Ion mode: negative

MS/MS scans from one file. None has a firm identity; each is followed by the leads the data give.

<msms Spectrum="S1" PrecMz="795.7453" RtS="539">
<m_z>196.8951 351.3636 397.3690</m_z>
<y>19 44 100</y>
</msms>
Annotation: Tentative composition C50H99O6-.
Peaks: 351.3636 C24H47O- | 397.3690 C25H49O3-

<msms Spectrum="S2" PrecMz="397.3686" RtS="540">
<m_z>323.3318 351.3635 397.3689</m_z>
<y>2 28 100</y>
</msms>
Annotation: Ion formula C25H49O3-; adduct and structure open. Likely class: Fatty Acyls.
Peaks: 323.3318 C22H43O- loss of C3H6O2 | 351.3635 C24H47O- loss of CH2O2 | 397.3689 C25H49O3- precursor

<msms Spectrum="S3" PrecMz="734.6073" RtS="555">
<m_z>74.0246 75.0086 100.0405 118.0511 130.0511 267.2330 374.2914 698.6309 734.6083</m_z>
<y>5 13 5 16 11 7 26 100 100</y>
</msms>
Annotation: Likely the lipid Cer 42:0;O5 (C42H85NO6, [M+Cl]-).
Peaks: 74.0246 C2H4NO2- | 75.0086 C2H3O3- | 100.0405 C4H6NO2- | 118.0511 C4H8NO3- | 130.0511 C5H8NO3- | 267.2330 C17H31O2- | 374.2914 C20H40NO5- | 698.6309 C42H84NO6- loss of HCl | 734.6083 C42H85ClNO6- precursor

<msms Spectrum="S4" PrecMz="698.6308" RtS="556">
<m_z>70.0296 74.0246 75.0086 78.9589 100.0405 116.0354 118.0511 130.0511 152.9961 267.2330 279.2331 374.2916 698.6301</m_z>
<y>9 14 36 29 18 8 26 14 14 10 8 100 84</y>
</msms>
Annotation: Tentative composition C42H84NO6-. Likely class: Sphingolipids.
Peaks: 70.0296 C3H4NO- | 74.0246 C2H4NO2- | 75.0086 C2H3O3- | 100.0405 C4H6NO2- | 116.0354 C4H6NO3- | 118.0511 C4H8NO3- | 130.0511 C5H8NO3- | 267.2330 C17H31O2- | 279.2331 C18H31O2- | 374.2916 C20H40NO5- | 698.6301 C42H84NO6- precursor

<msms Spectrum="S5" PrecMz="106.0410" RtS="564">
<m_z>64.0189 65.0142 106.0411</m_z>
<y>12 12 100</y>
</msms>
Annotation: C5H4N3-; most likely C5H5N3 as [M-H]-. No structure assigned.
Possible structures for C5H5N3 [M-H]- (probability): 2-(1-aminoethylidene)propanedinitrile, CC(N)=C(C#N)C#N 0.06 | CC(CC#N)=NC#N (in silico) 0.05 | none of these 0.89
Peaks: 64.0189 C4H2N- loss of CH2N2 | 65.0142 C3HN2- loss of C2H3N | 106.0411 C5H4N3- precursor

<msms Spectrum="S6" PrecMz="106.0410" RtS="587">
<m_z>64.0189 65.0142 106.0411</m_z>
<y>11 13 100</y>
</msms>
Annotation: C5H4N3-; most likely C5H5N3 as [M-H]-. No structure assigned.
Possible structures for C5H5N3 [M-H]- (probability): 2-(1-aminoethylidene)propanedinitrile, CC(N)=C(C#N)C#N 0.06 | CC(CC#N)=NC#N (in silico) 0.05 | none of these 0.89
Peaks: 64.0189 C4H2N- loss of CH2N2 | 65.0142 C3HN2- loss of C2H3N | 106.0411 C5H4N3- precursor

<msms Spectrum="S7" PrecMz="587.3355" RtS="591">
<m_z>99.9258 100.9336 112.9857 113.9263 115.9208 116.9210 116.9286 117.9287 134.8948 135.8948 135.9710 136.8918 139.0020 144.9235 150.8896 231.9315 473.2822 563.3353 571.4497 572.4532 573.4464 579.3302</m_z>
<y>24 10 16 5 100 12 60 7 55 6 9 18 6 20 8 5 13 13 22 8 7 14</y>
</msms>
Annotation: Tentative composition C30H52O9P-. This scan alone may not settle the call. Much of the strong signal is not assigned to this ion.

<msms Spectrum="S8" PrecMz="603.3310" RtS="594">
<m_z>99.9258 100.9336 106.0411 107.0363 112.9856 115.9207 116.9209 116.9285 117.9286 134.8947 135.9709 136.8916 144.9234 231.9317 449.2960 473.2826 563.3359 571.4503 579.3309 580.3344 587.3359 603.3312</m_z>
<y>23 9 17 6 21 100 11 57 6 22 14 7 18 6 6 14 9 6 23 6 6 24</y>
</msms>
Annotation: Ion formula C30H52O10P-; adduct and structure open. This scan alone may not settle the call. Much of the strong signal is not assigned to this ion.

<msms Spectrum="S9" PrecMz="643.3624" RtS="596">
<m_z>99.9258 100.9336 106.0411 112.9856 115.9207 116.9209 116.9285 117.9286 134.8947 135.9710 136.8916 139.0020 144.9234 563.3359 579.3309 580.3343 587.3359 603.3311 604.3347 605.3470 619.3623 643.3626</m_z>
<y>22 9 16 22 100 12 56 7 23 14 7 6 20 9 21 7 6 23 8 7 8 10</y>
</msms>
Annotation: Small ions: 106.0411 C5H4N3-.

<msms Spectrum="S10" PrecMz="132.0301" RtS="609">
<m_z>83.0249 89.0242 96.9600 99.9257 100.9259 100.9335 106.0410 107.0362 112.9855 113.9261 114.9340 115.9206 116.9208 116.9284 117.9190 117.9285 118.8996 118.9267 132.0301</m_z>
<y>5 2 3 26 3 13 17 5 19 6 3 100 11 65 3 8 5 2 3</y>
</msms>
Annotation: Small ions: 83.0249 C3H3N2O-.

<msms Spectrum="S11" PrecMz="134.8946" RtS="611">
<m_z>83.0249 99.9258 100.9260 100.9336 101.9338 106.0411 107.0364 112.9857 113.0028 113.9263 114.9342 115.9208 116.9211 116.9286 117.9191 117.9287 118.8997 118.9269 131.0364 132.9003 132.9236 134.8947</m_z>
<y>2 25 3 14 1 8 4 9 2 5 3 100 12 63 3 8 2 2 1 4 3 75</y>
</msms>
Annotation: Reads as inorganic or metal-containing ion.

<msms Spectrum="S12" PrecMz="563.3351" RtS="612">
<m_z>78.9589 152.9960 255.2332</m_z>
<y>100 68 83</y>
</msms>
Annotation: Likely the lipid PA 25:1;O (C28H53O9P, [M-H]-).
Peaks: 78.9589 O3P- | 152.9960 C3H6O5P- | 255.2332 C16H31O2-

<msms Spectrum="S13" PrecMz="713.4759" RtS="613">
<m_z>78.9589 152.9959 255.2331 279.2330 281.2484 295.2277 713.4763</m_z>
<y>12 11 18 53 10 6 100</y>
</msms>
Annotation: C39H70O9P-; most likely C39H71O9P as [M-H]-. No structure assigned. Likely class: Glycerophospholipids.
Peaks: 78.9589 O3P- | 152.9959 C3H6O5P- | 255.2331 C16H31O2- | 279.2330 C18H31O2- | 281.2484 C18H33O2- | 295.2277 C18H31O3- | 713.4763 C39H70O9P- precursor

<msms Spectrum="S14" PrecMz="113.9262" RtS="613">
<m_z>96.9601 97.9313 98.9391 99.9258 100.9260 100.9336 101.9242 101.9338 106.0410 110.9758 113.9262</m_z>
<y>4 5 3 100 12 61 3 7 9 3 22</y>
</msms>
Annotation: Reads as inorganic or metal-containing ion.

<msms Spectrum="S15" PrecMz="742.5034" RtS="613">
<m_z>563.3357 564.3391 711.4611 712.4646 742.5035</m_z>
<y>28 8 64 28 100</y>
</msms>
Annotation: Tentatively the lipid PS O-34:3 (C40H74NO9P, [M-H]-). This scan alone may not settle the call.
Peaks: 563.3357 C28H52O9P- | 711.4611 C39H68O9P- loss of CH5N | 742.5035 C40H73NO9P- precursor

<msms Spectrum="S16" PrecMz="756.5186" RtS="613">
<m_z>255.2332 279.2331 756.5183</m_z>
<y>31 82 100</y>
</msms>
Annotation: C41H75NO9P-; most likely C41H76NO9P as [M-H]-. No structure assigned. Likely class: Glycerophospholipids.
Possible structures for C41H76NO9P [M-H]- (probability): CCCCCC=CCC=CCCCCCCCC(=O)OC(COC(=O)CCCCCCCCCCCCCCC)COP(=O)(O)OCCNC(C)=O (in silico) 0.05 | CCCCCCC=CC=CCCCCCCCC(=O)OCC(COP(=O)(O)OCCNC(=O)CCCCCCCCCCCCCCC)OC(C)=O 0.04 | CCCCCC=CCC=CCCCCCCCC(=O)OCC(COP(=O)(O)OCCNC(C)=O)OC(=O)CCCCCCCCCCCCCCC (in silico) 0.03 | CCCCCC=CCC=CCCCCCCCC(=O)OC(COC(C)=O)COP(=O)(O)OCCNC(=O)CCCCCCCCCCCCCCC 0.03 | none of these 0.85
Peaks: 255.2332 C16H31O2- | 279.2331 C18H31O2- | 756.5183 C41H75NO9P- precursor

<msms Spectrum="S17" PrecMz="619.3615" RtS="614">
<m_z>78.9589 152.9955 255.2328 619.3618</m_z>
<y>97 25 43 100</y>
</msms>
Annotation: Tentatively the lipid PA 28:2;O2 (C31H57O10P, [M-H]-).
Peaks: 78.9589 O3P- | 152.9955 C3H6O5P- | 255.2328 C16H31O2- | 619.3618 C31H56O10P- precursor

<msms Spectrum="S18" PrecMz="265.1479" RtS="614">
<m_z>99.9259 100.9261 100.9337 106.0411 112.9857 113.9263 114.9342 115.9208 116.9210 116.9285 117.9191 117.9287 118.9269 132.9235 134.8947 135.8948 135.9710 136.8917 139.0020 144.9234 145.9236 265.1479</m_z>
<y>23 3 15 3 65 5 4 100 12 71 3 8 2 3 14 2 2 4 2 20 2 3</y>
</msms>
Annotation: Reads as inorganic or metal-containing ion.

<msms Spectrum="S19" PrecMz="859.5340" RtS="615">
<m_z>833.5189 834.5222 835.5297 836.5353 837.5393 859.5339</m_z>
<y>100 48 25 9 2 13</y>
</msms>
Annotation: C45H80O13P-; most likely C45H81O13P as [M-H]-. No structure assigned. Likely class: Glycerophospholipids. This scan alone may not settle the call.
Peaks: 833.5189 C43H78O13P- loss of C2H2 | 859.5339 C45H80O13P- precursor

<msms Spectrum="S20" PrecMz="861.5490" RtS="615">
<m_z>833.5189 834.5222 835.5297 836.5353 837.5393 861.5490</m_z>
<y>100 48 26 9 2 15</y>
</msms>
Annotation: C45H82O13P-; most likely C45H83O13P as [M-H]-. No structure assigned. Likely class: Glycerophospholipids. This scan alone may not settle the call.
Peaks: 833.5189 C43H78O13P- loss of C2H4 | 861.5490 C45H82O13P- precursor

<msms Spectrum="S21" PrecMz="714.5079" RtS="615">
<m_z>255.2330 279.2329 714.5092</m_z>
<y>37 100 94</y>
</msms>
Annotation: Likely the lipid PE 34:2 (C39H74NO8P, [M-H]-).
Peaks: 255.2330 C16H31O2- | 279.2329 C18H31O2- | 714.5092 C39H73NO8P- precursor

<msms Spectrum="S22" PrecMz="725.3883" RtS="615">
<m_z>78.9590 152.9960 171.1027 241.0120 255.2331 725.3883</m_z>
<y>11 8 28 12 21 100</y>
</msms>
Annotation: Tentatively the lipid PI 25:1;O (C34H63O14P, [M-H]-).
Peaks: 78.9590 O3P- | 152.9960 C3H6O5P- | 171.1027 C9H15O3- | 241.0120 C6H10O8P- | 255.2331 C16H31O2- | 725.3883 C34H62O14P- precursor
